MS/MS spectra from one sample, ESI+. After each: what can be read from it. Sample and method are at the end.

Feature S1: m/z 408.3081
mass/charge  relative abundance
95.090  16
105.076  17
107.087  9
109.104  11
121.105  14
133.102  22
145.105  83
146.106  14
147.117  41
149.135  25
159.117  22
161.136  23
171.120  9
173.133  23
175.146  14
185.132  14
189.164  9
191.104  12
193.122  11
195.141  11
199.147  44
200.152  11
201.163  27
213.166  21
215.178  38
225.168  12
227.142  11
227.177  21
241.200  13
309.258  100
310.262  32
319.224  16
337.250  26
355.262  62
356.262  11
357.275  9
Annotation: Tentatively 12-Ketolithocholic acid, CC(CCC(=O)O)C1CCC2C3CCC4CC(O)CCC4(C)C3CC(=O)C12C (C24H38O4, [M+NH4]+). Eluted at 354 s.
Assigned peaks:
  356.262 = C23H34NO2+ (loss of CH8O2)
  355.262 = C24H35O2+ (loss of 2 H2O + NH3)
  309.258 = C23H33+ (loss of CH9NO4)
  215.178 = C16H23+
  201.163 = C15H21+
  199.147 = C15H19+
  193.122 = C12H17O2+
  189.164 = C14H21+
  185.132 = C14H17+
  173.133 = C13H17+
  159.117 = C12H15+
  147.117 = C11H15+
  133.102 = C10H13+
Ranked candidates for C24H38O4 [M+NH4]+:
  12-Ketolithocholic acid, CC(CCC(=O)O)C1CCC2C3CCC4CC(O)CCC4(C)C3CC(=O)C12C, p=0.56
  7beta-Hydroxy-12-oxo-5beta-cholan-24-oic Acid, CC(CCC(=O)O)C1CCC2C3C(O)CC4CCCCC4(C)C3CC(=O)C12C, p=0.06
  7alpha-hydroxy-3-oxo-5beta-cholan-24-oate, CC(CCC(=O)O)C1CCC2C3C(O)CC4CC(=O)CCC4(C)C3CCC12C, p=0.06
  not listed, p=0.32

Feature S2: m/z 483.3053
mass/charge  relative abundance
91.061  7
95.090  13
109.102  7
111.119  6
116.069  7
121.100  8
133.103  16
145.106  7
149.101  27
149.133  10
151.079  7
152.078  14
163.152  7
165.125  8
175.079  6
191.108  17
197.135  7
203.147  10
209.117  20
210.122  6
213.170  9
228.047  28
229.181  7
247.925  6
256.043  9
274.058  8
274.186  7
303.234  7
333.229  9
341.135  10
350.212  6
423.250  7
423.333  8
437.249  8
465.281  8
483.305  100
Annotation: Best ion formula, uncertain: C28H44NaO5+. This ion alone may not settle the call. Eluted at 356 s.

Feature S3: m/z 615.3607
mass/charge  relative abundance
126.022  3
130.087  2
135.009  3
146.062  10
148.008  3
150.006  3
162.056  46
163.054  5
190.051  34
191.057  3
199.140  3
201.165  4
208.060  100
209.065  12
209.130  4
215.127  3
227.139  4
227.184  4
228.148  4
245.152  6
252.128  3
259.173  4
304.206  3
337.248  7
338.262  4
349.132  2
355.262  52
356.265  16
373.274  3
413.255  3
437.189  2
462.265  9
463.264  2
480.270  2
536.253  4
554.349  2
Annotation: Best ion formula, uncertain: C34H51N2O8+. Eluted at 361 s.
Assigned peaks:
  337.248 = C19H33N2O3+
  245.152 = C16H21O2+
  208.060 = C10H10NO4+
  201.165 = C15H21+
  190.051 = C10H8NO3+
  163.054 = C13H7+
  162.056 = C9H8NO2+

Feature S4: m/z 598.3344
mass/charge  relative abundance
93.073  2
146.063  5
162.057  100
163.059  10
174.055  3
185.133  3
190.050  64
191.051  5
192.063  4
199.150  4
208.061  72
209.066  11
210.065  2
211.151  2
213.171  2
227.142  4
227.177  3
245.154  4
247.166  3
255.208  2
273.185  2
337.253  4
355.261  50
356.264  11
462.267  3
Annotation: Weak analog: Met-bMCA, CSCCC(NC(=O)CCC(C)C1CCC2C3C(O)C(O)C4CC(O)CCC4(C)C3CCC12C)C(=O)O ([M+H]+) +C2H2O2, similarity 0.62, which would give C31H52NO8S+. Eluted at 363 s.

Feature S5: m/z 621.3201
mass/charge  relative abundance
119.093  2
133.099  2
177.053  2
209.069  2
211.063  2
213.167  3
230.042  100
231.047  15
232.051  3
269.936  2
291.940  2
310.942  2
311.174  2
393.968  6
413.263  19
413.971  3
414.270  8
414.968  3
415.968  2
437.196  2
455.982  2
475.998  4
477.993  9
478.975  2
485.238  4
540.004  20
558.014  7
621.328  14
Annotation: Best ion formula, uncertain: C31H50NaO11+. Eluted at 364 s.

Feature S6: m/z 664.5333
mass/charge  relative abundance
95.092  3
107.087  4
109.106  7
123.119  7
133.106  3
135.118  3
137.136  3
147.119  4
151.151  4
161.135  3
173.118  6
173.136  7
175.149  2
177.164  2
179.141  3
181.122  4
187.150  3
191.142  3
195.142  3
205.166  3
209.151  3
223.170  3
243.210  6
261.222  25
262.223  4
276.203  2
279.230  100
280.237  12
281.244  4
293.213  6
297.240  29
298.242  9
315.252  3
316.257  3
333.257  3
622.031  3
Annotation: Best ion formula, uncertain: C36H74NO9+. This ion alone may not settle the call. Eluted at 368 s.
Assigned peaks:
  293.213 = C18H29O3+
  279.230 = C18H31O2+
  261.222 = C18H29O+
  243.210 = C18H27+
  173.118 = C9H17O3+

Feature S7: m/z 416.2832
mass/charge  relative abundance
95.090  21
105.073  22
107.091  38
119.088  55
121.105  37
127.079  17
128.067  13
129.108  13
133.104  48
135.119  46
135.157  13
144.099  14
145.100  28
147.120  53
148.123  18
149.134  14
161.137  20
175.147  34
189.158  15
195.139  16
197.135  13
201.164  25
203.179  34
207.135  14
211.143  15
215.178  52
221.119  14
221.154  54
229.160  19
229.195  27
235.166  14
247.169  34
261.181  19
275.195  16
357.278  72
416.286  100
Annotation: Best ion formula, uncertain: C24H40NaO4+. The selected precursor is its M+1 isotope peak. Eluted at 373 s.

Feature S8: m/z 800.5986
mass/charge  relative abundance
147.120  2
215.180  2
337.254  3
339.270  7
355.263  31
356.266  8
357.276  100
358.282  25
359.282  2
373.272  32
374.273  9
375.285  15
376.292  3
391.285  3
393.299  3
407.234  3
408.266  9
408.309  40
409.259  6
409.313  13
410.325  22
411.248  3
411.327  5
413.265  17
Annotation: Best ion formula, uncertain: C48H82NO8+. Eluted at 376 s.

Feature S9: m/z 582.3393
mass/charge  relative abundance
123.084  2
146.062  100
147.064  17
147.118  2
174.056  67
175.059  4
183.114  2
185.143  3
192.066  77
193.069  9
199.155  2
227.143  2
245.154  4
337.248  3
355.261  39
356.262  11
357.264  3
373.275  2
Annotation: The ion is C34H48NO7+. This scan alone may not settle the call. Eluted at 380 s.

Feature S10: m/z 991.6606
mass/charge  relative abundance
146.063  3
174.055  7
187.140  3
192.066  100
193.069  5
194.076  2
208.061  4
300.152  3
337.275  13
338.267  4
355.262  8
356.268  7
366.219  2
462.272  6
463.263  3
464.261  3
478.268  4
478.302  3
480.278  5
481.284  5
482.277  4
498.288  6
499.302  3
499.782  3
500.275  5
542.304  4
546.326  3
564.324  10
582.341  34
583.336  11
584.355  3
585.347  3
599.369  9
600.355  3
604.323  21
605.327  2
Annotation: Best ion formula, uncertain: C48H101N2O14P2+. This scan alone may not settle the call. Eluted at 381 s.
Assigned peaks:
  582.341 = C27H53NO10P+
  208.061 = C10H10NO4+
  192.066 = C10H10NO3+
  174.055 = C10H8NO2+

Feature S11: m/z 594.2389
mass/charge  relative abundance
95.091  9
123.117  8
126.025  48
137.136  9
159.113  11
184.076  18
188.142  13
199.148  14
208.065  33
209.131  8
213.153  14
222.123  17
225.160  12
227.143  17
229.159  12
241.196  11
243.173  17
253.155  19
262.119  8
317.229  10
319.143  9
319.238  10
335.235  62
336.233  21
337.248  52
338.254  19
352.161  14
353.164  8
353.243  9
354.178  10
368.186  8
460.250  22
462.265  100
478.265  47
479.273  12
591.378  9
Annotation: Best ion formula, uncertain: C26H44NO10S2+. Eluted at 390 s.
Assigned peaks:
  460.250 = C23H40O7S+•
  353.164 = C15H29O7S+
  336.233 = C23H30NO+
  335.235 = C24H31O+
  241.196 = C18H25+
  229.159 = C16H21O+
  227.143 = C16H19O+
  208.065 = C7H14NO4S+
  199.148 = C15H19+
  184.076 = C12H10NO+
  123.117 = C9H15+
Ranked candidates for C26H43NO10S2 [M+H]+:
  CC(CCC(=O)NCCS(=O)(=O)O)C1CCC2C3C(O)C=C4CC(OS(=O)(=O)O)CCC4(C)C3CC(O)C12C, p=0.30
  not listed, p=0.70

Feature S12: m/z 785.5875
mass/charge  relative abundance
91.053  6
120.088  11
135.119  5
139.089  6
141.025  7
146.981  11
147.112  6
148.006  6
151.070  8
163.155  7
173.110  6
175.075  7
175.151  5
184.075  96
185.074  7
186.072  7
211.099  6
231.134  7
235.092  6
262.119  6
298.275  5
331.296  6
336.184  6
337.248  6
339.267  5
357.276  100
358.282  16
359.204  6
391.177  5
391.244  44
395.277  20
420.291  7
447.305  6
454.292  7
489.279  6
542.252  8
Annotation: Fragments with one fitting formula: 163.155 C6H19N4O+, 147.112 C6H15N2O2+. Eluted at 392 s.

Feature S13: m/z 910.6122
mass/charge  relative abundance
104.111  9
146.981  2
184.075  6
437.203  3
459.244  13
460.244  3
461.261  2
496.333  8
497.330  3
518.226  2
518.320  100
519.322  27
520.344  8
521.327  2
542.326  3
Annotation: Best ion formula, uncertain: C48H90NNaO11P+. This ion alone may not settle the call. Eluted at 394 s.
Assigned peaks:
  518.320 = C24H50NNaO7P+
  184.075 = C12H10NO+

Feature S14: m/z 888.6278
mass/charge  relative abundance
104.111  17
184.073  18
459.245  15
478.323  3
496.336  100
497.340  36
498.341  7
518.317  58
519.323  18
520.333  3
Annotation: Best ion formula, uncertain: C48H91NO11P+. This scan alone may not settle the call. Eluted at 395 s.

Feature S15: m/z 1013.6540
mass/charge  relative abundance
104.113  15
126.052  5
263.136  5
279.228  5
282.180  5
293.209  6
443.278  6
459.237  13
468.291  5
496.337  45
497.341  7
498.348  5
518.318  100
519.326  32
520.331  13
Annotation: Best ion formula, uncertain: C48H100N2NaO14P2+. Eluted at 396 s.

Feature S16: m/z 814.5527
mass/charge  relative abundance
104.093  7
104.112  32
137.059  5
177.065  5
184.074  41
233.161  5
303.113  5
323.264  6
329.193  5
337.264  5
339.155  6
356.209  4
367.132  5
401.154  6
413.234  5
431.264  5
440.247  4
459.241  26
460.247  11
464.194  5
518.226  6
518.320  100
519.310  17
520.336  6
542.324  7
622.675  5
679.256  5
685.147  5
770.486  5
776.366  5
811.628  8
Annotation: Best ion formula, uncertain: C44H81NO10P+. Likely class: Glycerophospholipids. Eluted at 396 s.
Assigned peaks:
  542.324 = C28H49NO7P+
  519.310 = C26H48O8P+
  459.241 = C22H38NO7P+•
  413.234 = C25H33O5+
  356.209 = C18H30NO6+
  339.155 = C14H28O7P+
  303.113 = C17H20O3P+
  184.074 = C5H15NO4P+
Ranked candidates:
  p-isopgf2-pc, CCCCCCCCCCCCCCCC(=O)OCC(COP(=O)([O-])OCC[N+](C)(C)C)OC(=O)CCCC=CCC1C(O)CC(O)C1C=CC(O)CCCCC as [M+H-H2O]+, p=0.07
  CCCCCCCCCCCCCCC=COCC(COP(=O)([O-])OCC[N+](C)(C)C)OC(=O)CCCC=CCC1C(=O)CC(O)C1C=CC(O)CCCCC as [M+H]+, p=0.05
  CCCCCCCCCCCCCCC=COCC(COP(=O)([O-])OCC[N+](C)(C)C)OC(=O)CCCC=CCC1C(O)CC(=O)C1C=CC(O)CCCCC as [M+H]+, p=0.04
  not listed, p=0.84

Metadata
Organism or sample type: Mus musculus
Acquired on: maXis 4G
Extract: methanol-water (7:3)
Treatment: glycocholic acid gavage
Material: feces
Data set: Bile acids gavage experiment
MassIVE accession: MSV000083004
